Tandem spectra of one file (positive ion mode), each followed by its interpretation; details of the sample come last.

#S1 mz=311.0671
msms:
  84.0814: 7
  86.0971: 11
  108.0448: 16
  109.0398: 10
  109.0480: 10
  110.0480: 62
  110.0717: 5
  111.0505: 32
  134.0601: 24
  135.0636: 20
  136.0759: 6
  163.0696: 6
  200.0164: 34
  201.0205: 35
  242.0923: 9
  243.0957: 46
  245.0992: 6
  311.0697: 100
Fragments with one fitting formula: 110.0717 C5H8N3+, 109.0398 C5H5N2O+, 108.0448 C6H6NO+, 86.0971 C5H12N+, 84.0814 C5H10N+. Commonly read as 86.0971 (leucine or isoleucine immonium), though other structures fit. Formula: undetermined. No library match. tR 2.4 min.

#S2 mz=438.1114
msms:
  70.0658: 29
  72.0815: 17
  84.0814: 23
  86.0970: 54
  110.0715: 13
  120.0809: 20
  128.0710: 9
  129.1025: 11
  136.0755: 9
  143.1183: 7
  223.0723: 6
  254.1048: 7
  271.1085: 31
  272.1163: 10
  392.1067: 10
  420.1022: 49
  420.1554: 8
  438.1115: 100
Neutral losses: H2O to 420.1022, CH2O2 to 392.1067. Fragments with one fitting formula: 120.0809 C8H10N+, 110.0715 C5H8N3+, 86.0970 C5H12N+, 84.0814 C5H10N+, 70.0658 C4H8N+. Commonly read as 120.0809 (phenylalanine immonium), 110.0715 (histidine immonium), 86.0970 (leucine or isoleucine immonium), though other structures fit. Candidate ion formulas, none certain: C22H20N3O5S+, score 0.88. If right, neutral C22H19N3O5S, [M+H]+. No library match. tR 2.6 min.

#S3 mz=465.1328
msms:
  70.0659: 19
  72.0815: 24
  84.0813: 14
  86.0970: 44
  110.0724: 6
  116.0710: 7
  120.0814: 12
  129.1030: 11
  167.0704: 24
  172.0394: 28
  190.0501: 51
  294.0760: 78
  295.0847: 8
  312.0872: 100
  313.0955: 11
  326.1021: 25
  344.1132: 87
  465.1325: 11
Candidate ion formulas, none certain: C21H25N2O8S+, score 0.51. Under C21H25N2O8S+: fragments: 344.1132 C18H18NO6+, 312.0872 C17H14NO5+. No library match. tR 2.4 min.

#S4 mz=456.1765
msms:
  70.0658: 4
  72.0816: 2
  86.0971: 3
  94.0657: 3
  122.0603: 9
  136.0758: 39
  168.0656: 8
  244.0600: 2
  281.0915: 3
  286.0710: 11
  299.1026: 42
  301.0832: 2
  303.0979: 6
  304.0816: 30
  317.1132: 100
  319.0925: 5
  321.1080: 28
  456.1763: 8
Fragments with one fitting formula: 168.0656 C8H10NO3+, 136.0758 C8H10NO+, 122.0603 C7H8NO+. Commonly read as 136.0758 (tyrosine immonium), though other structures fit. Candidate ion formulas, none certain: C23H26N3O7+, score 0.71. If right, neutral C23H25N3O7, [M+H]+. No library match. tR 2.5 min.

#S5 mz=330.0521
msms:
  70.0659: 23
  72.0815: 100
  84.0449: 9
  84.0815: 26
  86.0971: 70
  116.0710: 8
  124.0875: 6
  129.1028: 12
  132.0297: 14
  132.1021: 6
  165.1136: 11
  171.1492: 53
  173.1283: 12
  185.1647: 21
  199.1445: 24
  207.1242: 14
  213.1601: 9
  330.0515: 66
Composition C13H13N3NaO4S+; not identified further. This ion alone may not settle the call. tR 2.4 min.

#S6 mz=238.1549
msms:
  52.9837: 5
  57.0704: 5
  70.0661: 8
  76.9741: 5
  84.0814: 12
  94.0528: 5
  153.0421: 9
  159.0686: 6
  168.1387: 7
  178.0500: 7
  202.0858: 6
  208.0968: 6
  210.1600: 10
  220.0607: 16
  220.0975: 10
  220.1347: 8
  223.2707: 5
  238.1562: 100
Neutral losses: CO to 210.1600. Composition C12H20N3O2+; not identified further. This ion alone may not settle the call. tR 2.4 min.

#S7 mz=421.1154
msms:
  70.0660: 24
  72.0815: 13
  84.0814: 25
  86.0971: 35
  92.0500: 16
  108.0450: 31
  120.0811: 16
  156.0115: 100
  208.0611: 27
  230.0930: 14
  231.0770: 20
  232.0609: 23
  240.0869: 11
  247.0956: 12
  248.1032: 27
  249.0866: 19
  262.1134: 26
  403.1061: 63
Neutral losses: H2O to 403.1061. Best ion formula, uncertain: C18H21N4O6S+. Confidence 0.70. tR 2.6 min.

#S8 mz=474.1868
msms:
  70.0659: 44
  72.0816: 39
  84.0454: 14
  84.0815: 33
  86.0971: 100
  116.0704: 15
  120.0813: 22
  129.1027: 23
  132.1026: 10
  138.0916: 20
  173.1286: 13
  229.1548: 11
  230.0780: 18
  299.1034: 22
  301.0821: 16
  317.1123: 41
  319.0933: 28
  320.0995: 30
Fragments with one fitting formula: 129.1027 C6H13N2O+, 120.0813 C8H10N+, 86.0971 C5H12N+, 84.0815 C5H10N+, 70.0659 C4H8N+. Commonly read as 120.0813 (phenylalanine immonium), 86.0971 (leucine or isoleucine immonium), 84.0815 (lysine or pipecolate immonium), though other structures fit. Formula: undetermined. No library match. tR 2.5 min.

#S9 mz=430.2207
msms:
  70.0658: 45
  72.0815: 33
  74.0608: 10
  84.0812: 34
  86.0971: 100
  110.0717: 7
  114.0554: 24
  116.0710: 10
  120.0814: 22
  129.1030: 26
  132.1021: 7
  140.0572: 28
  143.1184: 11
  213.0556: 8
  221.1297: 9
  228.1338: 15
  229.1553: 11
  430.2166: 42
Fragments with one fitting formula: 129.1030 C6H13N2O+, 86.0971 C5H12N+, 84.0812 C5H10N+, 72.0815 C4H10N+, 70.0658 C4H8N+. Commonly read as 86.0971 (leucine or isoleucine immonium), 84.0812 (lysine or pipecolate immonium), 70.0658 (proline immonium), though other structures fit. Formula: undetermined. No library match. tR 2.4 min.

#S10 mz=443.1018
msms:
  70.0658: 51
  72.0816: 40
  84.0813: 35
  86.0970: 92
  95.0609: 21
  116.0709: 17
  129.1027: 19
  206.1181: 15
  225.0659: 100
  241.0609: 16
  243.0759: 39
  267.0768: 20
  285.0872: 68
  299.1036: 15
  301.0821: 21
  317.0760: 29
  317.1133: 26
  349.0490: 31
Fragments with one fitting formula: 129.1027 C6H13N2O+, 95.0609 C5H7N2+, 86.0970 C5H12N+, 84.0813 C5H10N+, 70.0658 C4H8N+. Commonly read as 86.0970 (leucine or isoleucine immonium), 84.0813 (lysine or pipecolate immonium), 70.0658 (proline immonium), though other structures fit. Candidate ion formulas, none certain: C20H19N4O6S+, score 0.28. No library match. tR 2.5 min.

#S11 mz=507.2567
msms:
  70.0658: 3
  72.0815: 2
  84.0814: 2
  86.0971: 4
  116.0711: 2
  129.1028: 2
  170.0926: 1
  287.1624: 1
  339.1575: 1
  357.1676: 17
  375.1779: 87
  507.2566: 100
Best ion formula, uncertain: C25H40NaO9+. Confidence 0.64. tR 2.5 min.

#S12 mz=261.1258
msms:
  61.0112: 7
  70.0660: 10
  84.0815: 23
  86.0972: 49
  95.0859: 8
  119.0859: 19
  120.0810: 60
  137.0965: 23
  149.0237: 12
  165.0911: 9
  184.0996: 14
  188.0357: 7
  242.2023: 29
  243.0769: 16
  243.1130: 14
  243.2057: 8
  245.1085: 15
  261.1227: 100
Fragments with one fitting formula: 137.0965 C9H13O+, 119.0859 C9H11+, 95.0859 C7H11+, 86.0972 C5H12N+, 84.0815 C5H10N+. Commonly read as 86.0972 (leucine or isoleucine immonium), 84.0815 (lysine or pipecolate immonium), though other structures fit. Formula: undetermined. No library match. tR 2.5 min.

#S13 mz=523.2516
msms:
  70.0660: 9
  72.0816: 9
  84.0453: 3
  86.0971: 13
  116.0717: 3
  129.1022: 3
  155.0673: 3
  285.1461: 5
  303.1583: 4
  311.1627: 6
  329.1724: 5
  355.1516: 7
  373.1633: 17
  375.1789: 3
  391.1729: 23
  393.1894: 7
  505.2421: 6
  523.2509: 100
Neutral losses: H2O to 505.2421. Fragments with one fitting formula: 129.1022 C6H13N2O+, 86.0971 C5H12N+. Commonly read as 86.0971 (leucine or isoleucine immonium), though other structures fit. Candidate ion formulas, none certain: C23H35N6O8+, score 0.10. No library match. tR 2.5 min.

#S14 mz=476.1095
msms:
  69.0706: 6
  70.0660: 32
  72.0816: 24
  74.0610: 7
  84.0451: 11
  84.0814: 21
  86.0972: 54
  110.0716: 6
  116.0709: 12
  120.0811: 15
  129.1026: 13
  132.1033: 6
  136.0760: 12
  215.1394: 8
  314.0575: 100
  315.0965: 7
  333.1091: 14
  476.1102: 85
Neutral losses: C6H10O5 to 314.0575. Fragments with one fitting formula: 136.0760 C8H10NO+, 129.1026 C6H13N2O+, 120.0811 C8H10N+, 86.0972 C5H12N+, 84.0814 C5H10N+. Commonly read as 86.0972 (leucine or isoleucine immonium), 84.0814 (lysine or pipecolate immonium), though other structures fit. Formula: undetermined. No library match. tR 2.5 min.

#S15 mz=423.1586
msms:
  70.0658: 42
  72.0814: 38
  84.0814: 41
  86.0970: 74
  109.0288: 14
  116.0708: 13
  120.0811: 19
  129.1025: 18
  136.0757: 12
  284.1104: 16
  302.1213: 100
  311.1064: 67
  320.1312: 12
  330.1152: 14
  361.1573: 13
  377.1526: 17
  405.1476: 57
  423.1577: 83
Best ion formula, uncertain: C20H27N2O6S+. Confidence 0.55. tR 2.6 min.

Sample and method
Organism or sample type: Homo sapiens
Acquired on: Q Exactive
Study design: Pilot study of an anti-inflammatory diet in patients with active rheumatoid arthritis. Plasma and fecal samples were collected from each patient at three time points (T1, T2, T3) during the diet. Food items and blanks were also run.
Material: feces
Method: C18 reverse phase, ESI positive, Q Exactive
Clinical group: rheumatoid arthritis
Extract: methanol-water (1:1)
Time: visit T3
Treatment: anti-inflammatory diet
Data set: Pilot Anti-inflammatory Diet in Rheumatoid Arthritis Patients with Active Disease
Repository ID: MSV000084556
